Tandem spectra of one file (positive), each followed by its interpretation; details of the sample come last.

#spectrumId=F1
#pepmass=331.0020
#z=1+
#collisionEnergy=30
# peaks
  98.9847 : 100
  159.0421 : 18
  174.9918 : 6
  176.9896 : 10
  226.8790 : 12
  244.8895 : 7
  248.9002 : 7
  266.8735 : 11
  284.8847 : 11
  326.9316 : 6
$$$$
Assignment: Reads as inorganic or metal-containing ion. RT = 3.0 min

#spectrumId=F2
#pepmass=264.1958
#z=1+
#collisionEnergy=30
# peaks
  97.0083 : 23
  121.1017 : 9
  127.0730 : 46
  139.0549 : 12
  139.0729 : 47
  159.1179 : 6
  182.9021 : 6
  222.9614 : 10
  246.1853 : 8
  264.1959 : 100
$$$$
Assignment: Precursor loses H2O to 246.1853. RT = 3.3 min

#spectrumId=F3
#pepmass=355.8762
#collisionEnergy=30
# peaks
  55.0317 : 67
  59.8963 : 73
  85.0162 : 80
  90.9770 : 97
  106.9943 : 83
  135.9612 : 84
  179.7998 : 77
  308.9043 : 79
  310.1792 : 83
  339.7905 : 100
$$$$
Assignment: Reads as inorganic or metal-containing ion. RT = 5.4 min

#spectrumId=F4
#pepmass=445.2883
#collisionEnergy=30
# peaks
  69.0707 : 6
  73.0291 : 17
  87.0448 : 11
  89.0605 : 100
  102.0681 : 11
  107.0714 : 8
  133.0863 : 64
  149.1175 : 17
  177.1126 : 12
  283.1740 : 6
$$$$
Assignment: No annotation. RT = 6.6 min

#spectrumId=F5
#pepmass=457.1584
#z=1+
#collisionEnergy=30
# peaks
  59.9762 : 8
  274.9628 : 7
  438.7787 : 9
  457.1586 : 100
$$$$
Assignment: Ion formula probably C21H26N2NaO8+. Another ion of the same compound would help confirm this. RT = 7.0 min

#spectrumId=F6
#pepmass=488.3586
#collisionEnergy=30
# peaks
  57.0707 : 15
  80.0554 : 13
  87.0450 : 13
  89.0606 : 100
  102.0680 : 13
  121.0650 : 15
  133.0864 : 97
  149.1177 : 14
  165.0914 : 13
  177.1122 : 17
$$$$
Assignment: Tentatively CC(C)(C)CC(C)(C)c1ccc(OCCOCCOCCOCCOCCOCCO)cc1 (C26H46O7, [M+NH4]+). Likely class: Benzene and substituted derivatives. RT = 8.9 min.
Candidates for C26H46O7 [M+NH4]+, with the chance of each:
- CC(C)(C)CC(C)(C)c1ccc(OCCOCCOCCOCCOCCOCCO)cc1 (0.61)
- not listed (0.39)
Fragment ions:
- 57.0707: C4H9+
- 87.0450: C4H7O2+
- 121.0650: C8H9O+
- 149.1177: C7H17O3+
- 165.0914: C10H13O2+

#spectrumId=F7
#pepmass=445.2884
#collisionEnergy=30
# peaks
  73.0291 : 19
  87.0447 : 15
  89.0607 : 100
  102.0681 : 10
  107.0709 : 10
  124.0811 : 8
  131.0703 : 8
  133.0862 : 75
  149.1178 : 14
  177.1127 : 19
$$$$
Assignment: No confident match or formula. RT = 10.3 min

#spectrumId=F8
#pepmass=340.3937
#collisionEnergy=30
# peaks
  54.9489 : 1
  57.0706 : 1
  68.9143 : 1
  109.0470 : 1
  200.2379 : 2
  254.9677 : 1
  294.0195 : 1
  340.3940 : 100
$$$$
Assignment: Ion formula probably C23H50N+. RT = 10.9 min

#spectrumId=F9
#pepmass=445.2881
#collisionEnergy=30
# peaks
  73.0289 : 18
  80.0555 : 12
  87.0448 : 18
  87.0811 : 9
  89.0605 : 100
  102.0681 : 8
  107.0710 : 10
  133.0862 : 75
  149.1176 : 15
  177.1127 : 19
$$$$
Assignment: No confident match or formula. RT = 11.8 min

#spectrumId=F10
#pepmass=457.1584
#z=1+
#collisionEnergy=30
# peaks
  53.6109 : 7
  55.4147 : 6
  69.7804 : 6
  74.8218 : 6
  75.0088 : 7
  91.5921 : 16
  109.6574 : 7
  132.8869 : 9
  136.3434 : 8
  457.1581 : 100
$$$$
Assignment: Ion formula C21H26N2NaO8+; adduct and structure open. Another ion of the same compound would help confirm this. RT = 11.9 min

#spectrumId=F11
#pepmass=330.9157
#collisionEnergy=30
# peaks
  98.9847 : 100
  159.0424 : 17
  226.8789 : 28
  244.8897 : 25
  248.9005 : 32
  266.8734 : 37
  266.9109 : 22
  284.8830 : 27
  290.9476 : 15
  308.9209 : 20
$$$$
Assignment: Reads as inorganic or metal-containing ion. The spectrum may be mixed. RT = 12.0 min

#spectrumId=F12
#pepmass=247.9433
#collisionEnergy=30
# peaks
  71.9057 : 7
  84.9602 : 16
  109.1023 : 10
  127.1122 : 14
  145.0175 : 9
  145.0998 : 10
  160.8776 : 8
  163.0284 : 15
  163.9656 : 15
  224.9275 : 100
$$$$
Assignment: Reads as inorganic or metal-containing ion. RT = 12.2 min

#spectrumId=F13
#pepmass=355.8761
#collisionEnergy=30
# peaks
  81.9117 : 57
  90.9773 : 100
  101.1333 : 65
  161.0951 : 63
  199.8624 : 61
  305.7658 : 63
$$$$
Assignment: Reads as inorganic or metal-containing ion. RT = 12.5 min

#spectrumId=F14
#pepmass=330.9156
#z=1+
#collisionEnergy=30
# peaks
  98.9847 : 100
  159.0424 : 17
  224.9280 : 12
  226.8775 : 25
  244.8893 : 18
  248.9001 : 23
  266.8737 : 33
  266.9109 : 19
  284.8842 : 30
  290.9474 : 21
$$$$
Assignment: Reads as inorganic or metal-containing ion. The spectrum may be mixed. RT = 12.8 min

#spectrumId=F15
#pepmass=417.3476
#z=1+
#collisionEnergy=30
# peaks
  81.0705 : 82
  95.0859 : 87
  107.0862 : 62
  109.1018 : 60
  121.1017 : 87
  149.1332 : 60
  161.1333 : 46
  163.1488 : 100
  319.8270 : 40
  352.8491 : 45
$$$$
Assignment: Ion formula probably C26H45N2O2+. RT = 14.0 min.
Fragment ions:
- 81.0705: C6H9+
- 95.0859: C7H11+
- 107.0862: C8H11+
- 109.1018: C8H13+
- 121.1017: C9H13+
- 149.1332: C11H17+
- 161.1333: C12H17+
- 163.1488: C12H19+

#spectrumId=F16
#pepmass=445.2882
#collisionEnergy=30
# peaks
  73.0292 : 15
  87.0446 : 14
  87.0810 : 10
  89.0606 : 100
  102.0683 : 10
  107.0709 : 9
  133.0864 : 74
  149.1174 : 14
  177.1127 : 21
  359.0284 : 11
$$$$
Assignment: Unknown. RT = 14.4 min

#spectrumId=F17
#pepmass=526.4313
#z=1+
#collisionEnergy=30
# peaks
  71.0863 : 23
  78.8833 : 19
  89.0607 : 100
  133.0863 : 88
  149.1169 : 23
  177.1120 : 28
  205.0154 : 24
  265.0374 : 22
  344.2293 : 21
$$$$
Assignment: Likely formula C27H56O8 ([M+NH4]+, ion C27H60NO8+). Likely class: Organooxygen compounds. RT = 14.6 min.
Candidates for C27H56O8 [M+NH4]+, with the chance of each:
- CCCCCCCCCCCCCOCCOCCOCCOCCOCCOCCOCCO (0.30)
- CC(C)CCCCCCCCCCOCCOCCOCCOCCOCCOCCOCCO (0.07)
- not listed (0.63)
Fragment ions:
- 71.0863: C5H11+
- 149.1169: C7H17O3+

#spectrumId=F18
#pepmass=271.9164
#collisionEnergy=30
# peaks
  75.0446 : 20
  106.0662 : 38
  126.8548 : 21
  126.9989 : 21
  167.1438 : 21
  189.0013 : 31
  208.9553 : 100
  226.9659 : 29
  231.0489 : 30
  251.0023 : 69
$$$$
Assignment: No annotation. RT = 14.6 min

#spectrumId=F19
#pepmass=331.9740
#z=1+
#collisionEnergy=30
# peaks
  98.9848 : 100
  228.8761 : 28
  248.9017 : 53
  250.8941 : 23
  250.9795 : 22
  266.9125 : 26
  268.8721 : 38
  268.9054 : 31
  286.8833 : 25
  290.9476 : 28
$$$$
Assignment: Reads as inorganic or metal-containing ion. RT = 14.6 min

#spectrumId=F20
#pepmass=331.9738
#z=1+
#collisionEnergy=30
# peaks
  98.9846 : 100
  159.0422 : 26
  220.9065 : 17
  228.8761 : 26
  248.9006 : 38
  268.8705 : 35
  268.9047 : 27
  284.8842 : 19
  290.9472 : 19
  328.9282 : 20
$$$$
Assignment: Reads as inorganic or metal-containing ion. RT = 16.0 min

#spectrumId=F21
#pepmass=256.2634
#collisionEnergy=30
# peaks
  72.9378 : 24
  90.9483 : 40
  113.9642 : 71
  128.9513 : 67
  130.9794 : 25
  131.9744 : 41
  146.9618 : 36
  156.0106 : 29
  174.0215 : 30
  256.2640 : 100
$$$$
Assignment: Ion formula probably C16H34NO+. The call may need more than this one scan. Some main peaks are unassigned, so the spectrum may be mixed. The spectrum may be mixed. RT = 16.2 min

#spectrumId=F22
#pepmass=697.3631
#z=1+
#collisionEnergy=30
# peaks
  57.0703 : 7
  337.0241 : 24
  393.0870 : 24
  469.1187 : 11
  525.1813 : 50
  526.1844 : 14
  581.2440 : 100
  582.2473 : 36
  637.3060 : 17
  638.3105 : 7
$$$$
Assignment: No annotation. RT = 16.6 min

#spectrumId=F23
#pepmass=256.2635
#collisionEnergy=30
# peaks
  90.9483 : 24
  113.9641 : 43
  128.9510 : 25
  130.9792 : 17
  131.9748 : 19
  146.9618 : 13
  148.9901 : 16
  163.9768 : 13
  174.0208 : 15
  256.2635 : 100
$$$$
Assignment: Ion formula probably C16H34NO+. The call may need more than this one scan. Some main peaks are unassigned, so the spectrum may be mixed. The spectrum may be mixed. RT = 17.5 min

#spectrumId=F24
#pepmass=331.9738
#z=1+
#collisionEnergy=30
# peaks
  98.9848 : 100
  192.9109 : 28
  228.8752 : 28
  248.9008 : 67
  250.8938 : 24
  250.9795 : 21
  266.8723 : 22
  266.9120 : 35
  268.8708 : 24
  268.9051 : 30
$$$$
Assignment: Reads as inorganic or metal-containing ion. RT = 17.5 min

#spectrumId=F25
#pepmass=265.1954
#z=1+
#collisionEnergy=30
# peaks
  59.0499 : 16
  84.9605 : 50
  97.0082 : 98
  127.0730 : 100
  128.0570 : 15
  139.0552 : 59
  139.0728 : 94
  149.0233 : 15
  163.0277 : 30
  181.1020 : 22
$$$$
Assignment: Unknown. RT = 18.3 min

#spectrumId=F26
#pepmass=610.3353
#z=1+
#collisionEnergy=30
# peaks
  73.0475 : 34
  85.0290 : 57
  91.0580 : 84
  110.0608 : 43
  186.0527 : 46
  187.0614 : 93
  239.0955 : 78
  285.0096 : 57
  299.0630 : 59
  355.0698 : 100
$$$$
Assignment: No confident match or formula. The spectrum may be mixed. RT = 18.7 min

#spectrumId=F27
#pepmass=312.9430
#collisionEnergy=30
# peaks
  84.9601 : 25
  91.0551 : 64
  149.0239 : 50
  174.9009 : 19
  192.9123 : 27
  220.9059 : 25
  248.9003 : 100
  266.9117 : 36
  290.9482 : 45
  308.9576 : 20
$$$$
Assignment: Reads as inorganic or metal-containing ion. RT = 19.0 min

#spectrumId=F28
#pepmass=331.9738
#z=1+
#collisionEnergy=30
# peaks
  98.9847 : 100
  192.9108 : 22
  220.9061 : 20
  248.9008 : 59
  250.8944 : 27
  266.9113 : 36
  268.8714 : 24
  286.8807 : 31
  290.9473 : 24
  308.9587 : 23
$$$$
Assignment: Reads as inorganic or metal-containing ion. RT = 19.2 min

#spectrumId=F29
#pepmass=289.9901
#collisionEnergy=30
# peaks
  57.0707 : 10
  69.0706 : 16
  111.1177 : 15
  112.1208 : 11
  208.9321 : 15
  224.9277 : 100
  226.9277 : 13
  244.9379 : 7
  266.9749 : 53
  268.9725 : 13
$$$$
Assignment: Reads as inorganic or metal-containing ion. RT = 20.1 min

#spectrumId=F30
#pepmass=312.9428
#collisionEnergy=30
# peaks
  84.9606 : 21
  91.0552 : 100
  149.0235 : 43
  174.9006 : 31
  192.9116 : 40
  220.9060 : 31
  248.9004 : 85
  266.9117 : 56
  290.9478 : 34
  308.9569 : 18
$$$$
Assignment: Reads as inorganic or metal-containing ion. RT = 20.1 min

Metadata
Study organism: Reticulitermes speratus
Mass spectrometer: Q Exactive
Sample metadata: tissue: Primary king midgut content; organism: Reticulitermes speratus; isolate: PKMC_MT552; sex: male
